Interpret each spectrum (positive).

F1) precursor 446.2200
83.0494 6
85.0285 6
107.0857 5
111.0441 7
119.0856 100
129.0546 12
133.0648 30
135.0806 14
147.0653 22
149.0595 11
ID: Ranked ion formulas (unconfirmed): C21H36NO7S+, score 0.90. Low-mass fragments fit 135.0806 C9H11O+, 119.0856 C9H11+, 111.0441 C6H7O2+, 85.0285 C4H5O2+, 83.0494 C5H7O+. Observed at 262 s.

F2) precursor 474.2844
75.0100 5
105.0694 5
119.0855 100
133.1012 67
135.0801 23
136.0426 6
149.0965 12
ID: Ion formula probably C27H40NO6+. (p = 0.81). Observed at 303 s.

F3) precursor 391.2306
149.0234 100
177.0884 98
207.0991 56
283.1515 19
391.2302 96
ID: [M+H]+ of C15H30N6O6, probably Hexa(methoxymethyl)melamine, COCN(COC)c1nc(N(COC)COC)nc(N(COC)COC)n1. Class: Organonitrogen compounds. (p = 0.79). Observed at 253 s.
Candidates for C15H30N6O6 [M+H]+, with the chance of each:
Hexa(methoxymethyl)melamine, COCN(COC)c1nc(N(COC)COC)nc(N(COC)COC)n1 (0.79)
none of these (0.21)

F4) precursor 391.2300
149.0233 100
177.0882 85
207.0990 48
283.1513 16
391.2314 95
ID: [M+H]+ of C15H30N6O6, probably Hexa(methoxymethyl)melamine, COCN(COC)c1nc(N(COC)COC)nc(N(COC)COC)n1. (p = 0.79). Observed at 295 s.
Candidates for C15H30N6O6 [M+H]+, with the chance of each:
Hexa(methoxymethyl)melamine, COCN(COC)c1nc(N(COC)COC)nc(N(COC)COC)n1 (0.79)
none of these (0.21)

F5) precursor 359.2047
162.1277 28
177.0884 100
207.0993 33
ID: Composition C14H27N6O5+; not identified further. Class: Organonitrogen compounds. This scan alone may not settle the call. (p = 0.91). Observed at 253 s.
Candidates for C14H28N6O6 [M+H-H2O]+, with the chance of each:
COCN(CO)c1nc(N(COC)COC)nc(N(COC)COC)n1 (0.30)
none of these (0.70)

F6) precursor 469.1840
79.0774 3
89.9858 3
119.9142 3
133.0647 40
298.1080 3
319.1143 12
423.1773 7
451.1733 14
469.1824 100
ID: Composition C24H30NaO8+; not identified further. This scan alone may not settle the call. (p = 0.96). Observed at 252 s.

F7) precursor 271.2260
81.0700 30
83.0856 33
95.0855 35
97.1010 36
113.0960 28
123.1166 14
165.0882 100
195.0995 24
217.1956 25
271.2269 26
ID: Composition C16H31O3+; not identified further. (p = 0.98). Observed at 314 s.

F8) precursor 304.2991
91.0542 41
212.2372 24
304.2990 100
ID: Fragment formulas: 212.2372 C14H30N+, 91.0542 C7H7+. Benzododecinium, CCCCCCCCCCCC[N+](C)(C)Cc1ccccc1 or a close isomer (C21H38N, [M]+). Class: Benzene and substituted derivatives. (p = 0.97). Observed at 307 s.
Candidates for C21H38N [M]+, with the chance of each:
Benzododecinium, CCCCCCCCCCCC[N+](C)(C)Cc1ccccc1 (0.97)
none of these (0.03)

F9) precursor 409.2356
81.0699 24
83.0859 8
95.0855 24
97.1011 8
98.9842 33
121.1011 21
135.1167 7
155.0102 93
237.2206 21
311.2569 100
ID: A weak lead: LPA 16:1, C19H37O7P, [M+H]+. (p = 0.56). Observed at 309 s.

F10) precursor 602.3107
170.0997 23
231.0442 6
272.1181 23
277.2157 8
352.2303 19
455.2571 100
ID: Ion formula probably C28H48N3O9S+. This scan alone may not settle the call. (p = 0.66). Observed at 243 s.

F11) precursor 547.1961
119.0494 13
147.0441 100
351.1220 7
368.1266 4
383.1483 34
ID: C31H31O9+; most likely C31H30O9 as [M+H]+. No structure assigned. (p = 0.73). Observed at 264 s.

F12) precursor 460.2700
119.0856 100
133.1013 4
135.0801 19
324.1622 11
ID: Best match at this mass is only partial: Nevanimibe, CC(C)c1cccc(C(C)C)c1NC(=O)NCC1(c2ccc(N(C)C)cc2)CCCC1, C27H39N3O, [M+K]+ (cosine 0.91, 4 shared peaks). Low-mass fragments fit 119.0856 C9H11+. Observed at 302 s.

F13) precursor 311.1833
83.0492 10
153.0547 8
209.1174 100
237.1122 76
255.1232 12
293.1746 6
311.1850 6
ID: Assigned ions: 293.1746 C17H25O4+, 255.1232 C13H19O5+, 237.1122 C13H17O4+, 209.1174 C12H17O3+, 153.0547 C8H9O3+, 83.0492 C5H7O+. C17H27O5+; most likely C17H26O5 as [M+H]+. No structure assigned. (p = 0.83). Observed at 274 s.

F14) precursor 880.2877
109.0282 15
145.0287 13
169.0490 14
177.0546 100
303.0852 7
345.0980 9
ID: Tentatively COc1cc(C=CC(=O)OCC2OC(COC(C)=O)(OC3OC(COC(C)=O)C(O)C(OC(C)=O)C3OC(C)=O)C(OC(=O)C=Cc3ccc(O)c(OC)c3)C2O)ccc1O or a related isomer (C40H46O21, [M+NH4]+). (p = 0.53). Observed at 251 s.
Candidates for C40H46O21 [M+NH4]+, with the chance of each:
COc1cc(C=CC(=O)OCC2OC(COC(C)=O)(OC3OC(COC(C)=O)C(OC(C)=O)C(O)C3OC(C)=O)C(OC(=O)C=Cc3ccc(O)c(OC)c3)C2O)ccc1O (0.30)
COc1cc(C=CC(=O)OCC2OC(COC(C)=O)(OC3OC(COC(C)=O)C(O)C(OC(C)=O)C3OC(C)=O)C(OC(=O)C=Cc3ccc(O)c(OC)c3)C2O)ccc1O (0.19)
COc1cc(C=CC(=O)OCC2OC(COC(C)=O)(OC3OC(COC(C)=O)C(OC(C)=O)C(OC(C)=O)C3O)C(OC(=O)C=Cc3ccc(O)c(OC)c3)C2O)ccc1O (0.09)
none of these (0.42)

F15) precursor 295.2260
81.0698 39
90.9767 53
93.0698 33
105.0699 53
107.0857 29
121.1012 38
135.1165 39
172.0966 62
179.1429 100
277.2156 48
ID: C18H31O3+; most likely C18H30O3 as [M+H]+. No structure assigned. (p = 0.86). Observed at 314 s.

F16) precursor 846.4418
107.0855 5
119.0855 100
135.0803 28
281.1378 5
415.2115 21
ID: Low-mass fragments fit 119.0855 C9H11+, 107.0855 C8H11+. Observed at 291 s.

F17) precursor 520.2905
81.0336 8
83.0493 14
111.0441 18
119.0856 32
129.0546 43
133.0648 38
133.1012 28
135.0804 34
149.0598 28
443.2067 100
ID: C28H42NO8+; most likely C28H38O8 as [M+NH4]+. No structure assigned. (p = 0.78). Observed at 279 s.

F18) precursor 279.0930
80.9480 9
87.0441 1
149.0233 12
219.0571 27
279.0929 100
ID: Composition C18H16OP+; not identified further. Observed at 249 s.

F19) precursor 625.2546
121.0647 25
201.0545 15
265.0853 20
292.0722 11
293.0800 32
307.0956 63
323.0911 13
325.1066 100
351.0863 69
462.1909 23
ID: [M+H]+ of C36H36N2O8; best candidate, uncertain: Grossamide or its isomer, COc1cc(C2Oc3c(OC)cc(C=CC(=O)NCCc4ccc(O)cc4)cc3C2C(=O)NCCc2ccc(O)cc2)ccc1O. (p = 0.50). Observed at 240 s.
Candidates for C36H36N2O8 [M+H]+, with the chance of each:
Grossamide or its isomer, COc1cc(C2Oc3c(OC)cc(C=CC(=O)NCCc4ccc(O)cc4)cc3C2C(=O)NCCc2ccc(O)cc2)ccc1O (0.50)
COc1cc(C=C(Oc2ccc(C=CC(=O)NCCc3ccc(O)cc3)cc2OC)C(=O)NCCc2ccc(O)cc2)ccc1O (0.03)
none of these (0.47)

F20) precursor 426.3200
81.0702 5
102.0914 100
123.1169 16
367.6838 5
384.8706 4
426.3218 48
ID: C24H44NO5+; most likely C24H43NO5 as [M+H]+. No structure assigned. (p = 0.75). Observed at 259 s.

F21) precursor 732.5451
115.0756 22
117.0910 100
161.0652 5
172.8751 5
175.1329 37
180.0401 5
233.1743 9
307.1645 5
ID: [M+NH4]+ of C36H74O13, probably PPG (12), CC(O)COC(C)COC(C)COC(C)COC(C)COC(C)COC(C)COC(C)COC(C)COC(C)COC(C)COC(C)CO. (p = 0.87). Observed at 297 s.
Candidates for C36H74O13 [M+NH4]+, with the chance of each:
PPG (12), CC(O)COC(C)COC(C)COC(C)COC(C)COC(C)COC(C)COC(C)COC(C)COC(C)COC(C)COC(C)CO (0.87)
none of these (0.13)

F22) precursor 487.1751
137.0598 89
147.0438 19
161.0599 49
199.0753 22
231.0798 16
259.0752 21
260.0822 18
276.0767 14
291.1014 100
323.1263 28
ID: Assigned ions: 291.1014 C19H15O3+, 161.0599 C10H9O2+, 137.0598 C8H9O2+. C29H27O7+; most likely C29H26O7 as [M+H]+. No structure assigned. (p = 0.87). Observed at 301 s.

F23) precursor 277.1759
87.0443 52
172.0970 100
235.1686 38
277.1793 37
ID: C12H25N2O5+; most likely C12H24N2O5 as [M+H]+. No structure assigned. This scan alone may not settle the call. (p = 0.72). Observed at 278 s.

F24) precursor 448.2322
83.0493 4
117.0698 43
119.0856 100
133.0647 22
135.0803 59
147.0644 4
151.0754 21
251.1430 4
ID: Ion formula probably C24H34NO7+. (p = 0.68). Observed at 240 s.

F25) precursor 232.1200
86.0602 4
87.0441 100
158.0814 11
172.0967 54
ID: Low-mass fragments fit 158.0814 C7H12NO3+, 87.0441 C4H7O2+. Observed at 241 s.

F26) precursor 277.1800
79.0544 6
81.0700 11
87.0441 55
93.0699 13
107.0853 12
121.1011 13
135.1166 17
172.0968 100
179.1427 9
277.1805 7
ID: Ion formula probably C17H25O3+. This scan alone may not settle the call. (p = 0.84). Observed at 315 s.

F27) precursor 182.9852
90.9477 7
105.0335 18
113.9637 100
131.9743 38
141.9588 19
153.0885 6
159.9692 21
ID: Reads as inorganic or metal-containing ion. (p = 0.80). Observed at 278 s.

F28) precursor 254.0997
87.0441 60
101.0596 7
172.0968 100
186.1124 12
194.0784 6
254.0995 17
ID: Assigned ions: 194.0784 C8H13NNaO3+, 186.1124 C9H16NO3+, 172.0968 C8H14NO3+, 101.0596 C5H9O2+, 87.0441 C4H7O2+. [M+Na]+ of C10H17NO5; best candidate, uncertain: 2-[acetyl(2-acetyloxyethyl)amino]ethyl acetate, CC(=O)OCCN(CCOC(C)=O)C(C)=O. Class: Carboxylic acids and derivatives. (p = 0.65). Observed at 310 s.
Candidates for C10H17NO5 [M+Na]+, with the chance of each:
2-[acetyl(2-acetyloxyethyl)amino]ethyl acetate, CC(=O)OCCN(CCOC(C)=O)C(C)=O (0.65)
none of these (0.35)

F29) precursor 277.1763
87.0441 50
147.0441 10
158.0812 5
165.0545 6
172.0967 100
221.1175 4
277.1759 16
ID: Ion formula probably C12H25N2O5+. (p = 0.90). Observed at 308 s.

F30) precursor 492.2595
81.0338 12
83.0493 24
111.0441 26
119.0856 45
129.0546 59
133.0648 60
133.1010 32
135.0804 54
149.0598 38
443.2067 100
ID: Fragment formulas: 443.2067 C25H31O7+, 133.0648 C9H9O+. C26H38NO8+; most likely C26H34O8 as [M+NH4]+. No structure assigned. (p = 0.86). Observed at 279 s.

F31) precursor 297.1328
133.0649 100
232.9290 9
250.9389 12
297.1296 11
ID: Ion formula probably C15H21O6+. This scan alone may not settle the call. (p = 0.76). Observed at 253 s.

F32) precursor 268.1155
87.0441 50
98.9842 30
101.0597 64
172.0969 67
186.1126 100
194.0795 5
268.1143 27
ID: Ion formula probably C11H19NNaO5+. This ion alone may not settle the call. (p = 0.71). Observed at 308 s.

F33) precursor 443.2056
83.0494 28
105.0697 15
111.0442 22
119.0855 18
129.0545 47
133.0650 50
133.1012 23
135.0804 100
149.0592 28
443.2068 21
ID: Main product ions: 149.0592 C9H9O2+, 135.0804 C9H11O+, 133.1012 C10H13+, 133.0650 C9H9O+, 129.0545 C6H9O3+, 83.0494 C5H7O+. Ion formula probably C25H31O7+. (p = 0.70). Observed at 280 s.

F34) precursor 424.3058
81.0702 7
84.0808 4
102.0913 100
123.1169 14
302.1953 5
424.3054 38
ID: Main product ions: 123.1169 C9H15+, 102.0913 C5H12NO+. C24H42NO5+; most likely C24H41NO5 as [M+H]+. No structure assigned. (p = 0.89). Observed at 247 s.

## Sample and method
Organism: Zea mays
MS platform: Q-Exactive
Study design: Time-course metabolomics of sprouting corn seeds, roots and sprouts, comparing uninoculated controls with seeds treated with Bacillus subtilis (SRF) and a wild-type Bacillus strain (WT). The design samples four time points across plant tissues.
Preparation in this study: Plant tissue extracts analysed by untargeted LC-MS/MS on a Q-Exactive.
Sample: treatment: uninoculated control; time: time point T1; material: root
Study: Corn Time Laps II
Accession: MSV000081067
